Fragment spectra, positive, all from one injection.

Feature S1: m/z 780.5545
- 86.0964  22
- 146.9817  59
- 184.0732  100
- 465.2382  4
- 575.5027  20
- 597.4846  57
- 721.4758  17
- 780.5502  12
Probably PC 36:5, C44H78NO8P, as [M+H]+. Estimated probability 0.81. Retention 25.2 min.
Annotated peaks: 86.0964 = C5H12N+; 184.0732 = C5H15NO4P+; 575.5027 = C37H67O4+; 780.5502 = precursor

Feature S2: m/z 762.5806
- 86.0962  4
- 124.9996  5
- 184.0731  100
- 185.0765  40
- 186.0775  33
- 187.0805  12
Tentative composition C45H81NO6P+. Another ion of the same compound would help confirm this. Estimated probability 0.52. Retention 25.2 min.
Annotated peaks: 124.9996 = C2H6O4P+; 184.0731 = C5H15NO4P+

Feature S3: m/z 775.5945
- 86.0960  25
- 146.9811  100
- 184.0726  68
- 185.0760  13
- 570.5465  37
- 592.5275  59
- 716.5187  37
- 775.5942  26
Tentative composition C42H84N2O8P+. This scan alone may not settle the call. Estimated probability 0.70. Retention 25.0 min.
Annotated peaks: 86.0960 = C5H12N+; 184.0726 = C5H15NO4P+; 592.5275 = C37H70NO4+; 716.5187 = C39H75NO8P+; 775.5942 = precursor

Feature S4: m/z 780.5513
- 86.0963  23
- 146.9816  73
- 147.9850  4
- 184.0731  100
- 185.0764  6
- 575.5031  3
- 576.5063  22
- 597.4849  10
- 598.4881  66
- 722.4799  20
Tentative composition C42H80NNaO8P+. Another ion of the same compound would help confirm this. Estimated probability 0.63. Retention 25.0 min.
Annotated peaks: 86.0963 = C5H12N+; 146.9816 = C2H5NaO4P+

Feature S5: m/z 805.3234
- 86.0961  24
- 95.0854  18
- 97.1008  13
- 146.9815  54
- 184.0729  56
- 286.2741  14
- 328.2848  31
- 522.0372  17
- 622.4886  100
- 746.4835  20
By mass alone: 97.1008 C7H13+, 95.0854 C7H11+, 86.0961 C5H12N+. Retention 25.2 min.

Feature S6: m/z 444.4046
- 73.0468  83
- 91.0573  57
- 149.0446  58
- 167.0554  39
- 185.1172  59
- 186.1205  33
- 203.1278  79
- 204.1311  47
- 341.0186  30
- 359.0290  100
Likely formula C26H50O4 ([M+NH4]+, ion C26H54NO4+). Much of the strong signal is not assigned to this ion. Retention 25.1 min.

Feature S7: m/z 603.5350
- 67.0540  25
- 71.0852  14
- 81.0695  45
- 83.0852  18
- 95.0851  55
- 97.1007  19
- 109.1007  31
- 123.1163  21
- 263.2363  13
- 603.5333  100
Likely formula C39H72O5 ([M+H-H2O]+, ion C39H71O4+). Estimated probability 0.78. Retention 25.1 min.
Annotated peaks: 67.0540 = C5H7+; 71.0852 = C5H11+; 81.0695 = C6H9+; 83.0852 = C6H11+; 95.0851 = C7H11+; 97.1007 = C7H13+; 109.1007 = C8H13+; 123.1163 = C9H15+; 263.2363 = C18H31O+; 603.5333 = precursor

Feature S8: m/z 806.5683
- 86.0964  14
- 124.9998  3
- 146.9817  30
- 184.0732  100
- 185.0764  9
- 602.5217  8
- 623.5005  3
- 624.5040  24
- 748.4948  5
Likely formula C46H80NO8P ([M+H]+, ion C46H81NO8P+). Class: Glycerophospholipids. Estimated probability 0.88. Retention 25.2 min.
Annotated peaks: 86.0964 = C5H12N+; 184.0732 = C5H15NO4P+

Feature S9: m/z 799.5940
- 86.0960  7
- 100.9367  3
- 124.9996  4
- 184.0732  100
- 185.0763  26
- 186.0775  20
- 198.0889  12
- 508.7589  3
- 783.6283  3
Tentatively the lipid PC 36:4 (C44H80NO8P, [M+NH4]+). Another ion of the same compound would help confirm this. Estimated probability 0.57. Retention 25.2 min.
Annotated peaks: 86.0960 = C5H12N+; 124.9996 = C2H6O4P+; 184.0732 = C5H15NO4P+; 198.0889 = C6H17NO4P+

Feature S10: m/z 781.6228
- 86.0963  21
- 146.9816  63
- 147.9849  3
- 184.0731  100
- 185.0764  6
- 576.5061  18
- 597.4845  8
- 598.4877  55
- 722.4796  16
[M+H]+ of SM 40:4;O2, C45H85N2O6P. Retention 25.0 min.

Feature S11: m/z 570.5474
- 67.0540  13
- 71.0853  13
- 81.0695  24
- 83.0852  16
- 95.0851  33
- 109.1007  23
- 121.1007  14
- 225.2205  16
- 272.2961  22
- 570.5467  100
By mass alone: 121.1007 C9H13+, 109.1007 C8H13+, 95.0851 C7H11+, 83.0852 C6H11+, 81.0695 C6H9+, 71.0853 C5H11+, 67.0540 C5H7+. Tentative formulas, best first: C35H72NO4+ (score 0.38, explains 84%). Retention 25.1 min.

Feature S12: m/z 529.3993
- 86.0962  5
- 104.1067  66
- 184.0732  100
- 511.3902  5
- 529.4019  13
By mass alone: 104.1067 C5H14NO+, 86.0962 C5H12N+. Retention 25.1 min.

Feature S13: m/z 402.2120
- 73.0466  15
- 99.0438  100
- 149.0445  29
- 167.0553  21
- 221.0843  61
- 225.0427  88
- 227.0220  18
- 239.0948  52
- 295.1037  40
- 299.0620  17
Likely siloxane background ion. Estimated probability 0.95. Retention 25.3 min.

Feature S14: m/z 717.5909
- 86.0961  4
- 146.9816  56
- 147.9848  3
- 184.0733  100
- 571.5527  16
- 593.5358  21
Tentatively the lipid SM 35:1;O2 (C40H81N2O6P, [M+H]+). This scan alone may not settle the call. Estimated probability 0.53. Retention 25.2 min.
Annotated peaks: 184.0733 = C5H15NO4P+; 571.5527 = C38H71N2O+; 593.5358 = C33H74N2O4P+

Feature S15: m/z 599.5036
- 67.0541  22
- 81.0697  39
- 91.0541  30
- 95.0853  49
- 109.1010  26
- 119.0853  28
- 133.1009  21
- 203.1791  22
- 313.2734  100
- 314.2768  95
Tentative composition C39H67O4+. Class: Glycerolipids. Estimated probability 0.84. Retention 25.0 min.
Annotated peaks: 67.0541 = C5H7+; 81.0697 = C6H9+; 91.0541 = C7H7+; 95.0853 = C7H11+; 109.1010 = C8H13+; 119.0853 = C9H11+; 133.1009 = C10H13+; 203.1791 = C15H23+; 313.2734 = C19H37O3+

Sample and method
Organism: Homo sapiens
Instrument: Orbitrap Eclipse
Material: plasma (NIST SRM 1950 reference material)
Dataset: Maximizing MS/MS Acquisition for Lipidomics Using Capillary Separation and Orbitrap Tribrid Mass Spectrometer
